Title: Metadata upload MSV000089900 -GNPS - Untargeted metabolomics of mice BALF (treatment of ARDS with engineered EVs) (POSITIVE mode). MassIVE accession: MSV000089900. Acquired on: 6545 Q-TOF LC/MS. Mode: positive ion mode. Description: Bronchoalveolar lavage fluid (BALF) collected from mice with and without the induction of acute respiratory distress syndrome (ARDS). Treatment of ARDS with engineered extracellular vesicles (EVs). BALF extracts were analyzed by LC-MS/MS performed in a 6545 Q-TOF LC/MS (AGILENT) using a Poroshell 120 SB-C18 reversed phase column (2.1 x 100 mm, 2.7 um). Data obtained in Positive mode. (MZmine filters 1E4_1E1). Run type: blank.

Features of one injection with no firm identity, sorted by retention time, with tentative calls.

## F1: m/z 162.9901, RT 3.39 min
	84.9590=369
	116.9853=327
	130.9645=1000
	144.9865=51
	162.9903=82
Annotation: Likely inorganic or metal-containing ion. (p = 0.80)

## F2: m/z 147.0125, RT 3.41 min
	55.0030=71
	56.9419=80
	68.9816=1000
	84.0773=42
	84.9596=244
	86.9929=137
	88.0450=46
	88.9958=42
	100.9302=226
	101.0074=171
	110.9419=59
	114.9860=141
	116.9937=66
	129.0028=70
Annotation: Likely inorganic or metal-containing ion. (p = 0.80)

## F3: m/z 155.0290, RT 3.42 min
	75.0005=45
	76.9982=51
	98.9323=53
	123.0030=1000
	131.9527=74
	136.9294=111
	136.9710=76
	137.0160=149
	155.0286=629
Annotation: Precursor loses CH4O to 123.0030. Formula candidates: C6H7N2OS+ (score 0.13, explains 43%). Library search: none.

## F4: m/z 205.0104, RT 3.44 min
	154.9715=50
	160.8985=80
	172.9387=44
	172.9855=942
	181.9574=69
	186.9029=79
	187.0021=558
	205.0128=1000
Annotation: Formula candidates: C3H10O8P+ (score 0.55, explains 40%). If right, neutral C3H9O8P, [M+H]+. Under C3H10O8P+: peaks explained: 187.0021 C3H8O7P+, 172.9855 C2H6O7P+. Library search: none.

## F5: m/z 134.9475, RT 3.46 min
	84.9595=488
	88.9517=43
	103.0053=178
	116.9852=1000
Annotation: Likely inorganic or metal-containing ion. (p = 0.80)

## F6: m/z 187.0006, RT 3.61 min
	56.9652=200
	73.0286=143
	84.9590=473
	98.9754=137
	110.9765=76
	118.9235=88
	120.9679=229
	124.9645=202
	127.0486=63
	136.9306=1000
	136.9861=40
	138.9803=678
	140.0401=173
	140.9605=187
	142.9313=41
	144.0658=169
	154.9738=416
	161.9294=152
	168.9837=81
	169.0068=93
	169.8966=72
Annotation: Ion formula probably C3H8O7P+. Much of the strong signal is not assigned to this ion.

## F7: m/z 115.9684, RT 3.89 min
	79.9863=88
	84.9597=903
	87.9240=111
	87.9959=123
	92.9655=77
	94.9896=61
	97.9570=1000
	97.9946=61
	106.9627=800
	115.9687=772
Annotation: Likely inorganic or metal-containing ion. (p = 0.80)

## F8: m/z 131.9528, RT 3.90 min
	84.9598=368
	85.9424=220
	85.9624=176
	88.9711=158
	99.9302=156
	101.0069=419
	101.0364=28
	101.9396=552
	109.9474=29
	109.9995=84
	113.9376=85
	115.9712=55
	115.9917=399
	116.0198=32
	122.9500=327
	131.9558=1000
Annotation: Likely inorganic or metal-containing ion. (p = 0.80)
